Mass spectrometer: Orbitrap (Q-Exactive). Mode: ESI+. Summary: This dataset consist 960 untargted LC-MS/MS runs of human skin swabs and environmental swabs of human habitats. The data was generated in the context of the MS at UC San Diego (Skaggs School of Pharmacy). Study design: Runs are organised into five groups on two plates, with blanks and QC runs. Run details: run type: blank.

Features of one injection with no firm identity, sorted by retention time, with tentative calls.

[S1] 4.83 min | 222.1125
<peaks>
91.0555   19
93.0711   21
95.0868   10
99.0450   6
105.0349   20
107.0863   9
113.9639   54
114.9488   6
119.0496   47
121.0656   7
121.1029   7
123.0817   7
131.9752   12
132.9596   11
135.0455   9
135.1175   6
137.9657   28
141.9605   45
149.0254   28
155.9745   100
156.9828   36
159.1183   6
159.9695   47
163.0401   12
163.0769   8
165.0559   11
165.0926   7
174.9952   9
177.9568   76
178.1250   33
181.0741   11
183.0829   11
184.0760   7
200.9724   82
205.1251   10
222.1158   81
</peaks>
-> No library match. Formula: undetermined. Mass differences fit C3H9N to 163.0401, C5H7NO3 to 93.0711. Low-mass fragments fit 135.1175 C10H15+, 121.0656 C8H9O+, 107.0863 C8H11+, 99.0450 C5H7O2+.

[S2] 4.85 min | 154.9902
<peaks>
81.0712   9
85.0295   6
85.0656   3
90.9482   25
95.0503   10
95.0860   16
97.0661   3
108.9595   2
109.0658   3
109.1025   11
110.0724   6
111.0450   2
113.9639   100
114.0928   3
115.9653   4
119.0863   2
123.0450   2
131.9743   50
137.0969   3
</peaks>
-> Reads as iron adduct ion (FeC4H7N2O+). Confidence 0.92.

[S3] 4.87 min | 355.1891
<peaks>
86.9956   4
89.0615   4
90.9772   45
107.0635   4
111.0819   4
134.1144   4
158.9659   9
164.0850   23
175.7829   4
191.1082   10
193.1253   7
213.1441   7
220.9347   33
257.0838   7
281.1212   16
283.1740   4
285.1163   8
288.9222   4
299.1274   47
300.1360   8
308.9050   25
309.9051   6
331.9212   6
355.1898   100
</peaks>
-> Ion formula probably C22H27O4+. A better scan would help confirm this.

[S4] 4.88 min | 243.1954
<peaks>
81.0711   69
83.0861   70 C6H11+ loss of C8H16O3
85.0660   11 C5H9O+ loss of C9H18O2
93.0706   10 C7H9+ loss of C7H18O3
95.0507   11
95.0859   93 C7H11+ loss of C7H16O3
97.0656   10 C6H9O+ loss of C8H18O2
97.1017   65 C7H13+ loss of C7H14O3
107.0869   19
109.1015   74 C8H13+ loss of C6H14O3
111.0810   8 C7H11O+ loss of C7H16O2
119.0863   16 C9H11+ loss of C5H16O3
121.1029   39
123.0817   12 C8H11O+ loss of C6H16O2
123.1182   40 C9H15+ loss of C5H12O3
125.0976   32
133.1023   11 C10H13+ loss of C4H14O3
142.1609   13
163.1495   9 C12H19+ loss of C2H8O3
173.1344   8
179.1815   9
180.1764   33
189.1138   10
189.1657   15
226.1801   100
243.1989   50 precursor
</peaks>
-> Ion C14H27O3+, likely [M+H]+ of C14H26O3; structure open. Confidence 0.93.

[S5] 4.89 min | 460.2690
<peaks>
107.0866   4
119.0857   100 C9H11+
120.0895   13
135.0805   30 C9H11O+
136.0853   2
415.2157   7
</peaks>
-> Ion formula probably C26H38NO6+. A better scan would help confirm this. Confidence 0.86.

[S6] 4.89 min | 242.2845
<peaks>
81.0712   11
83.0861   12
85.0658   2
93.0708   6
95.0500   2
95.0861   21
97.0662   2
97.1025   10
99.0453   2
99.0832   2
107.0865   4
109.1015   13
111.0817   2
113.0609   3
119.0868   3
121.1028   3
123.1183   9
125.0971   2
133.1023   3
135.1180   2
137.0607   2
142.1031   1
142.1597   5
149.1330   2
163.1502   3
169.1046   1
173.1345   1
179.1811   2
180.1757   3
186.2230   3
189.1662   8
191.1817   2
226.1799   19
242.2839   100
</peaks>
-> Ion formula probably C16H36N+.

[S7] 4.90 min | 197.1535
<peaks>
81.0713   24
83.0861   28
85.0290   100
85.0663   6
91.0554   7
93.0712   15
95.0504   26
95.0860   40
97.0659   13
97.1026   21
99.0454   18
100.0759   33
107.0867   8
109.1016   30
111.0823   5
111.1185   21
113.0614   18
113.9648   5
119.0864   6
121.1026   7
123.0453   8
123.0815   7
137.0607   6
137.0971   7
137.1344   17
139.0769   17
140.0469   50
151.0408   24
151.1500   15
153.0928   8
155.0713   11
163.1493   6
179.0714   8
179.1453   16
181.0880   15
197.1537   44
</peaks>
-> The ion is C12H21O2+.

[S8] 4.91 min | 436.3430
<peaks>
85.9068   5
149.0233   100 C8H5O3+
150.0267   8
159.1988   6
167.0355   11
198.8811   7
202.2386   5
228.1305   6
319.2939   5
</peaks>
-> The ion is C26H46NO4+. Likely class: Benzene and substituted derivatives. A better scan would help confirm this. Confidence 0.96.
Ranked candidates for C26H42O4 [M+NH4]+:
- Dinonyl phthalate, CCCCCCCCCOC(=O)c1ccccc1C(=O)OCCCCCCCCC, p=0.26
- 2-octadecoxycarbonylbenzoic acid, CCCCCCCCCCCCCCCCCCOC(=O)c1ccccc1C(=O)O, p=0.08
- Octyl decyl phthalate, CCCCCCCCCCOC(=O)c1ccccc1C(=O)OCCCCCCCC, p=0.05
- 2-(11-methylheptadecoxycarbonyl)benzoic acid, CCCCCCC(C)CCCCCCCCCCOC(=O)c1ccccc1C(=O)O, p=0.03
- Di(2,6-dimethyl-4-heptyl) phthalate, CC(C)CC(CC(C)C)OC(=O)c1ccccc1C(=O)OC(CC(C)C)CC(C)C, p=0.03
- none of these, p=0.55

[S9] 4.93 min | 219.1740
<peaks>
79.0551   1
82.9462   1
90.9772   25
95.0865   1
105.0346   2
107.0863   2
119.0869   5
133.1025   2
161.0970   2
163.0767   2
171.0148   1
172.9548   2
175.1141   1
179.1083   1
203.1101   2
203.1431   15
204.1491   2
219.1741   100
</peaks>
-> Ion formula probably C15H23O+.

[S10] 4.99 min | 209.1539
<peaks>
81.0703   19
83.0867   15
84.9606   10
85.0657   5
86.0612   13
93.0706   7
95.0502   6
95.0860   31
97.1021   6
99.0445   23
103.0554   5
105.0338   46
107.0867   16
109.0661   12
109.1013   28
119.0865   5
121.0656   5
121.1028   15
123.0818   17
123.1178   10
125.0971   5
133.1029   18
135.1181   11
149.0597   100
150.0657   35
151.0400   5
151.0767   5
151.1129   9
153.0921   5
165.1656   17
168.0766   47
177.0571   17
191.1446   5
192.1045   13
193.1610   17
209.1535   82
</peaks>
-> The ion is C13H21O2+. A better scan would help confirm this.

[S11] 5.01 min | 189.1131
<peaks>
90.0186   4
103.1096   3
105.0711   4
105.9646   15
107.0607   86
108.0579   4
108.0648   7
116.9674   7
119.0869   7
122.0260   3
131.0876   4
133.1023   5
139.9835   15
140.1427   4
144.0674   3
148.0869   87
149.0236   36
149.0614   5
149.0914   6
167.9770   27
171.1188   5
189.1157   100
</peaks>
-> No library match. Formula: undetermined. Low-mass fragments fit 148.0869 C8H10N3+, 107.0607 C6H7N2+.

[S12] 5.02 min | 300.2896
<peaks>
81.0711   1
85.1025   2
88.0770   2
89.0607   1
95.0865   1
100.0771   1
104.0710   26 C4H10NO2+ loss of C14H28
105.0751   1
106.0872   1
113.0605   1
121.1022   1
240.2360   3
255.1767   1
259.1715   1
273.1859   1
282.2787   9 C18H36NO+ loss of H2O
283.1697   1
283.2833   1
284.2982   2
300.2894   100 precursor
</peaks>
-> Ion C18H38NO2+, likely [M+H]+ of C18H37NO2; structure open. A better scan would help confirm this. Confidence 0.92.

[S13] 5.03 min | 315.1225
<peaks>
105.0338   21 C7H5O+
149.0597   100 C9H9O2+ loss of C9H10O3
150.0631   13
315.1242   2 precursor
</peaks>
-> Likely Diethylene glycol dibenzoate, O=C(OCCOCCOC(=O)c1ccccc1)c1ccccc1 or a close isomer (C18H18O5, [M+H]+). Confidence 0.89.
Ranked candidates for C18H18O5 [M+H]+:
- Diethylene glycol dibenzoate, O=C(OCCOCCOC(=O)c1ccccc1)c1ccccc1, p=0.42
- none of these, p=0.58

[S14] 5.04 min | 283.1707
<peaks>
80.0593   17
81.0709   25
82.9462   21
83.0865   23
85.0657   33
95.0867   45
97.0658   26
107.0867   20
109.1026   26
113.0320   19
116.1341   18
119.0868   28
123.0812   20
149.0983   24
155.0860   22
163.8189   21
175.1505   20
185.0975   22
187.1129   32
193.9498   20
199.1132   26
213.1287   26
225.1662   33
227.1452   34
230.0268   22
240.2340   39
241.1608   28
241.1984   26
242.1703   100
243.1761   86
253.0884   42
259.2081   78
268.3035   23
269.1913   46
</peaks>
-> Ion formula probably C19H23O2+. A better scan would help confirm this. Some main peaks are unassigned, so the spectrum may be mixed.

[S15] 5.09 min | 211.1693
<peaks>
81.0703   35 C6H9+ loss of C7H14O2
83.0868   27
85.0289   69 C4H5O2+ loss of C9H18
85.0661   15
88.0770   19
91.0556   16
93.0712   17
95.0861   50 C7H11+ loss of C6H12O2
97.0652   26 C6H9O+ loss of C7H14O
97.1016   30 C7H13+ loss of C6H10O2
99.0445   31 C5H7O2+ loss of C8H16
105.0337   54
107.0870   15
109.0662   15
109.1015   39 C8H13+ loss of C5H10O2
111.0815   7 C7H11O+ loss of C6H12O
111.1180   6 C8H15+ loss of C5H8O2
113.0609   8 C6H9O2+ loss of C7H14
115.1120   30 C7H15O+ loss of C6H8O
119.0866   6
121.1027   14
123.0815   8 C8H11O+ loss of C5H12O
123.1181   17 C9H15+ loss of C4H8O2
125.0975   7
127.0770   16
133.1020   8 C10H13+ loss of C3H10O2
135.1188   17
139.1129   12 C9H15O+ loss of C4H8O
149.0598   100
149.1340   7
153.0929   15
165.1645   7 C12H21+ loss of CH2O2
167.0721   8
177.1654   8
193.1585   27 C13H21O+ loss of H2O
211.1694   74 precursor
</peaks>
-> Ion C13H23O2+, likely [M+H]+ of C13H22O2; structure open. Confidence 0.82.

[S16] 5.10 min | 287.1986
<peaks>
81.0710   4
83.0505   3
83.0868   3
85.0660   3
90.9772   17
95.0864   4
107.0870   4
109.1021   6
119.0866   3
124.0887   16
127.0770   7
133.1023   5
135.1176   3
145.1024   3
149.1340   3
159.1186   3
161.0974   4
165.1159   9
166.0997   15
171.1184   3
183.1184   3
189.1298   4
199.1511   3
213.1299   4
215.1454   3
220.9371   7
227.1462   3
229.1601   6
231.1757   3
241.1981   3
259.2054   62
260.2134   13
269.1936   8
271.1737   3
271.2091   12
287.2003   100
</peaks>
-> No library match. Formula: undetermined. Mass differences fit CO to 259.2054. Low-mass fragments fit 133.1023 C10H13+, 109.1021 C8H13+, 95.0864 C7H11+.
